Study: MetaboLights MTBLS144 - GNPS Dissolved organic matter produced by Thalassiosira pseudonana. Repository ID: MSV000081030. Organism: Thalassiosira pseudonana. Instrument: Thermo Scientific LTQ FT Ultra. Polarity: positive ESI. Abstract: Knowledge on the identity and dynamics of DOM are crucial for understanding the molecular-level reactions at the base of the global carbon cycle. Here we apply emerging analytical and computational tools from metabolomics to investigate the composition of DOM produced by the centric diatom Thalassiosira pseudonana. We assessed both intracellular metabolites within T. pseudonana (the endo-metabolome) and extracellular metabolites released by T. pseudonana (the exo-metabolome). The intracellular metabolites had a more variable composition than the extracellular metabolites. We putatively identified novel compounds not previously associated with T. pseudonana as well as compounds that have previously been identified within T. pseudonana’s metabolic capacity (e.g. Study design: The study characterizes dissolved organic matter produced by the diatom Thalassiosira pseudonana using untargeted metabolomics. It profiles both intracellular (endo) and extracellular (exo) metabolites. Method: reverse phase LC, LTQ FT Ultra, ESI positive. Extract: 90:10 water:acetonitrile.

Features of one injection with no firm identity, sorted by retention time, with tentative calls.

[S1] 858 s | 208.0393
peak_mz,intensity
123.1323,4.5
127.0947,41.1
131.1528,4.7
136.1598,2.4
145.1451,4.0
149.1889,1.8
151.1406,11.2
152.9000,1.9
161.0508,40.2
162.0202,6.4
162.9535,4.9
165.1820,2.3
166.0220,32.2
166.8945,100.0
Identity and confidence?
Likely inorganic or metal-containing ion. This scan alone may not settle the call.

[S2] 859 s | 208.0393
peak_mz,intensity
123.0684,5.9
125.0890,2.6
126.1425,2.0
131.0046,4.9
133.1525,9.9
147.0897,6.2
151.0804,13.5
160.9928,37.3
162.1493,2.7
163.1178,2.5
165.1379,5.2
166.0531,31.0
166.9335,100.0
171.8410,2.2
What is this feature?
Likely inorganic or metal-containing ion. This scan alone may not settle the call.

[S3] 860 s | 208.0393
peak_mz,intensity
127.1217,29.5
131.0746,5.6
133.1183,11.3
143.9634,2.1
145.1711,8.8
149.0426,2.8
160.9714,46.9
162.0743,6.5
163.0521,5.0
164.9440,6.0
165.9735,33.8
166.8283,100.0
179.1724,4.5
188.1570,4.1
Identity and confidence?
Likely inorganic or metal-containing ion. This scan alone may not settle the call.

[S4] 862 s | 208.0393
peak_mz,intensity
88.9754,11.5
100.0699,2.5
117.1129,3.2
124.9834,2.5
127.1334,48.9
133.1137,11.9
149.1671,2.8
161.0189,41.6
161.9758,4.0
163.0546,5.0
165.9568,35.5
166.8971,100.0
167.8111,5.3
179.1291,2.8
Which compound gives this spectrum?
Likely inorganic or metal-containing ion. This scan alone may not settle the call.

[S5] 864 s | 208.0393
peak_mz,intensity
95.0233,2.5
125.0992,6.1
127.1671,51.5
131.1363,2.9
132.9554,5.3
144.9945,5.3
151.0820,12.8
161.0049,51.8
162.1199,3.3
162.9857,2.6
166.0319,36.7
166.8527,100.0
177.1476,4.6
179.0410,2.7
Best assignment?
Likely inorganic or metal-containing ion. This scan alone may not settle the call.

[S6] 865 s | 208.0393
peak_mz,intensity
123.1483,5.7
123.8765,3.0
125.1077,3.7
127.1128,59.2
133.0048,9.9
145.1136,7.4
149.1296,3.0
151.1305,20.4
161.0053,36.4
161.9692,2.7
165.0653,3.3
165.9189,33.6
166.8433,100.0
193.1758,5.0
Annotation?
Likely inorganic or metal-containing ion. This scan alone may not settle the call.

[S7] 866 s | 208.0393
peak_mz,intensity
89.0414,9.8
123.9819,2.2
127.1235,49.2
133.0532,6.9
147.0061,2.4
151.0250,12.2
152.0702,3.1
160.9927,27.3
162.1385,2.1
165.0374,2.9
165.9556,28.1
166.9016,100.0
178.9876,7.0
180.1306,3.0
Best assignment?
Likely inorganic or metal-containing ion. This scan alone may not settle the call.

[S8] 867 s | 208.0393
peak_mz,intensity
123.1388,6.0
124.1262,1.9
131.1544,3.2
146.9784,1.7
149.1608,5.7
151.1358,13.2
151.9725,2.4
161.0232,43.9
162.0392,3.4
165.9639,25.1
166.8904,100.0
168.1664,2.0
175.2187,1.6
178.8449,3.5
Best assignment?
Likely inorganic or metal-containing ion. This scan alone may not settle the call.
